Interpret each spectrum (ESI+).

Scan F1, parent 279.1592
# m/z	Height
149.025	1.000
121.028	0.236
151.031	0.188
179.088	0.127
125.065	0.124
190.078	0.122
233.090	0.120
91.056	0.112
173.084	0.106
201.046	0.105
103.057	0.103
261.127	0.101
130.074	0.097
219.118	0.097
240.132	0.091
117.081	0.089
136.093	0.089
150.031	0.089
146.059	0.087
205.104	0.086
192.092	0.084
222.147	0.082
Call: C16H23O4+; most likely C16H22O4 as [M+H]+. No structure assigned. Some main peaks are unassigned, so the spectrum may be mixed. RT 6.7 min.

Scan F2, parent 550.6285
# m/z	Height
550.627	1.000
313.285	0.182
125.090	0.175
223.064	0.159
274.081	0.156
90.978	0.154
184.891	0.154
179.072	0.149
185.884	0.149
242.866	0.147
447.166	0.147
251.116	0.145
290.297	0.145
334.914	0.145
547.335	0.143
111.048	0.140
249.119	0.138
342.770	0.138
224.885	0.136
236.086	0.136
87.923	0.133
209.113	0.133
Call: Ion formula probably C38H80N+. Some main peaks are unassigned, so the spectrum may be mixed. RT 9.5 min.

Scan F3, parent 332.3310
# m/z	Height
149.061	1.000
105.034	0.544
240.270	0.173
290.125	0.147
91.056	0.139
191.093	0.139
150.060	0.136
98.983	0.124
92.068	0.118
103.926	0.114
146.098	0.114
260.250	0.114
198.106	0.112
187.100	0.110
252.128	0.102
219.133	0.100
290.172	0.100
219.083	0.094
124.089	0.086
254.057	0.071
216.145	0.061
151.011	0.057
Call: Ion formula probably C23H42N+. Some main peaks are unassigned, so the spectrum may be mixed. RT 9.8 min.

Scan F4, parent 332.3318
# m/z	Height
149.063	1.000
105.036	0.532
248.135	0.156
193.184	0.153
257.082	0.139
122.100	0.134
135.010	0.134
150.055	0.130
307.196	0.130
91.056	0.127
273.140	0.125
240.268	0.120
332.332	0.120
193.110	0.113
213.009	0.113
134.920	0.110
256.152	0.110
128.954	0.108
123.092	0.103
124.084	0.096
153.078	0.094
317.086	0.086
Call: Ion formula probably C23H42N+. Some main peaks are unassigned, so the spectrum may be mixed. RT 11.0 min.

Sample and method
MS platform: maXis
Study design: Coral (Porites) samples were collected to allow 3D visualization of the coral metabolome.
Run type: blank
Title: 3D Coral Metabolomics
Repository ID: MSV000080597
